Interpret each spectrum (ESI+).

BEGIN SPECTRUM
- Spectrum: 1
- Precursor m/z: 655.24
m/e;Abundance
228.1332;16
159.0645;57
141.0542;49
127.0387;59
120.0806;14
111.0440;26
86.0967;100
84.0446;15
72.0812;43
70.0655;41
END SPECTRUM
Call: Low-mass fragments fit 86.0967 C5H12N+, 72.0812 C4H10N+, 70.0655 C4H8N+. Often a marker: 86.0967 (leucine or isoleucine immonium), 70.0655 (proline immonium); isomers are possible. Formula: undetermined. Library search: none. RT 9.1 min.

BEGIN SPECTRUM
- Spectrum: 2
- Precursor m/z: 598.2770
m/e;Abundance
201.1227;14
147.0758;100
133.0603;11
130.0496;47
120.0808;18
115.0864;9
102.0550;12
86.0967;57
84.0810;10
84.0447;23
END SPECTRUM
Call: Low-mass fragments fit 130.0496 C5H8NO3+, 86.0967 C5H12N+, 84.0447 C4H6NO+. Often a marker: 86.0967 (leucine or isoleucine immonium), 84.0447 (glutamate or glutamine fragment); isomers are possible. Formula: undetermined. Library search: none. RT 9.2 min.

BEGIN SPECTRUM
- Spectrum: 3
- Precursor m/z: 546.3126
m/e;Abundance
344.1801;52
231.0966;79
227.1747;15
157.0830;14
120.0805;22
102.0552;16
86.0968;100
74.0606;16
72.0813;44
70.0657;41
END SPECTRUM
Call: Low-mass fragments fit 86.0968 C5H12N+, 72.0813 C4H10N+, 70.0657 C4H8N+. Often a marker: 86.0968 (leucine or isoleucine immonium), 70.0657 (proline immonium); isomers are possible. Formula: undetermined. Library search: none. RT 9.2 min.

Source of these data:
Organism: Nostoc punctiforme
Mass spectrometer: Q Exactive
Preparation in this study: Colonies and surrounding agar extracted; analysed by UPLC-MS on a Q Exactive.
Run details: genotype: wild type; extract: agar surrounding colonies; strain: ATCC 29133 (PCC 73102)
Dataset: Nostoc punctiforme ATCC 29133
Repository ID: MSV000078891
